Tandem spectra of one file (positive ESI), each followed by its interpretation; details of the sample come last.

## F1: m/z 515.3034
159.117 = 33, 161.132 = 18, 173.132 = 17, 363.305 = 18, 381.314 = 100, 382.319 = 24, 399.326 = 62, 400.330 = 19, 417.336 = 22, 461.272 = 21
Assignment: Ion C27H47O7S+, likely [M+H]+ of C27H46O7S; structure open. tR 258 s.

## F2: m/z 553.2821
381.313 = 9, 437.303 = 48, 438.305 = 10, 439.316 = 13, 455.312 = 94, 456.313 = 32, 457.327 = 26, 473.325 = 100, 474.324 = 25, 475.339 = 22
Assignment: Ion C27H46NaO8S+, likely [M+Na]+ of C27H46O8S; structure open. tR 268 s.

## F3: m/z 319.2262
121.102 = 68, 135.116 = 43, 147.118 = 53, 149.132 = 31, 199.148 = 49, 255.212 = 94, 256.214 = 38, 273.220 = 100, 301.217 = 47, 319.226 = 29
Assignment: Fragments with one fitting formula: 149.132 C11H17+. tR 283 s.

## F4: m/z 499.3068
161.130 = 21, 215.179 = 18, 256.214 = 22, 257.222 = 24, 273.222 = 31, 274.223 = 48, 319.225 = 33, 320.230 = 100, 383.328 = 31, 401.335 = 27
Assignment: No confident match or formula. tR 283 s.

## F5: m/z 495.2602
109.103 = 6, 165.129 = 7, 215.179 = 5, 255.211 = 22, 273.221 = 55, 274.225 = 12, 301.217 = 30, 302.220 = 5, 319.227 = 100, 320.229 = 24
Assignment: Ion formula probably C26H39O9+. (p = 0.62). tR 284 s.
Peaks: 215.179 C16H23+ | 255.211 C19H27+ | 273.221 C19H29O+ | 301.217 C20H29O2+ | 319.227 C20H31O3+
Ranked candidates for C26H38O9 [M+H]+: CC12CCC3C(CCC4C(C)(C(=O)OC5OC(C(=O)O)C(O)C(O)C5O)CCCC34C)(CC1=O)C2 (in silico), p=0.11 | none of these, p=0.89

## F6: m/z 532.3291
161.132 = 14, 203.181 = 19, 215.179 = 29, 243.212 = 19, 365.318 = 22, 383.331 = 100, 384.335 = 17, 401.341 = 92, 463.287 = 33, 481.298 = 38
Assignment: Ion formula probably C27H50NO7S+. Another ion of the same compound would help confirm this. tR 308 s.

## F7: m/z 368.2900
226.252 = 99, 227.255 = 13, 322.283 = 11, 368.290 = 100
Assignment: Candidate ion formulas, none certain: C20H38N3O3+ 0.39. tR 339 s.

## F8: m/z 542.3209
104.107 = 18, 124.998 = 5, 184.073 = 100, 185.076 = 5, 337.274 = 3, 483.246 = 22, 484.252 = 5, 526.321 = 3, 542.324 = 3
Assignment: Ion formula probably C26H50NNaO7P+. Class: Glycerophospholipids. (p = 0.87). tR 342 s.
Peaks: 104.107 C5H14NO+ | 542.324 C26H50NNaO7P+ (precursor)

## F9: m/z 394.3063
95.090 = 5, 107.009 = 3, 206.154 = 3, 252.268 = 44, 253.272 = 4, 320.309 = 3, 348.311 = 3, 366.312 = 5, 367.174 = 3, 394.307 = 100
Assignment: Mass differences fit CO to 366.312. Candidate ion formulas, none certain: C20H45NO4P+ 0.27; C22H40N3O3+ 0.18. tR 350 s.

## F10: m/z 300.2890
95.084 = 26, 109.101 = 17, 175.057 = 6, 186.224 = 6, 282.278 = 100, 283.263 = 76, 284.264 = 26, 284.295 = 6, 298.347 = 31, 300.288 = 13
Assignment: Ion formula probably C18H38NO2+. This spectrum alone may not be enough to confirm it. (p = 0.58). tR 401 s.
Peaks: 109.101 C8H13+ | 282.278 C18H36NO+ loss of H2O | 283.263 C18H35O2+ loss of NH3 | 300.288 C18H38NO2+ (precursor)
Ranked candidates for C18H37NO2 [M+H]+: Palmitoylethanolamide, CCCCCCCCCCCCCCCC(=O)NCCO, p=0.30 | N-(3-hydroxypropyl)pentadecanamide, CCCCCCCCCCCCCCC(=O)NCCCO, p=0.09 | none of these, p=0.61

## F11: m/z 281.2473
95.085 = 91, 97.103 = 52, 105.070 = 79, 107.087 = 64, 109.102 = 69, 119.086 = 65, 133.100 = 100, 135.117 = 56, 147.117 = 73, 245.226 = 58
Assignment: Mass differences fit 2 H2O to 245.226. Fragments with one fitting formula: 135.117 C10H15+, 95.085 C7H11+. tR 431 s.

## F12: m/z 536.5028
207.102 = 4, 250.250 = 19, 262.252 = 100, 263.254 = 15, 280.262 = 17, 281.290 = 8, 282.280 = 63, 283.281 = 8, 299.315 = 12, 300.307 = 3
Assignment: Ion formula probably C34H66NO3+. This spectrum alone may not be enough to confirm it. (p = 0.61). tR 537 s.
Peaks: 262.252 C18H32N+ | 280.262 C18H34NO+

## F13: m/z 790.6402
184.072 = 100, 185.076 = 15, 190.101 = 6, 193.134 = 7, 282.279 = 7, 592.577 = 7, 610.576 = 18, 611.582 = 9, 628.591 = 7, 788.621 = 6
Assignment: Mass differences fit C6H12O6 to 610.576. tR 541 s.

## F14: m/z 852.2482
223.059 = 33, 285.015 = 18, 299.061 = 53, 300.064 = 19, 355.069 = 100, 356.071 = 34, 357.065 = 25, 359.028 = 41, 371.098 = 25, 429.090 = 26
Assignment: Reads as siloxane background ion. (p = 0.95). tR 556 s.

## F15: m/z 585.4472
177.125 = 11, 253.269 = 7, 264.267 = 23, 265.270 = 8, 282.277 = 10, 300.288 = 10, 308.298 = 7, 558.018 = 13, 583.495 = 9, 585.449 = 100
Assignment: Unknown. tR 568 s.

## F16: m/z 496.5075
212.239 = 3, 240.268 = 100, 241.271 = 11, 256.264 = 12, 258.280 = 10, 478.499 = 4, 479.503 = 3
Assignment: Ion formula probably C32H66NO2+. (p = 0.82). tR 572 s.
Peaks: 240.268 C16H34N+

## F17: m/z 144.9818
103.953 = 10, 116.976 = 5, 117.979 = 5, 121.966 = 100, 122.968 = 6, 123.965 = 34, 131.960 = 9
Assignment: Reads as inorganic or metal-containing ion. (p = 0.80). tR 711 s.

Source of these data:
Species named by the depositors: Chordata
Instrument: maXis
Health: no disease reported
Material: feces (bile acid extract)
Animal group: mammal
Extract: methanol (100%)
Method: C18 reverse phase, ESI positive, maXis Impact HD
Project: TEST Bile Acids
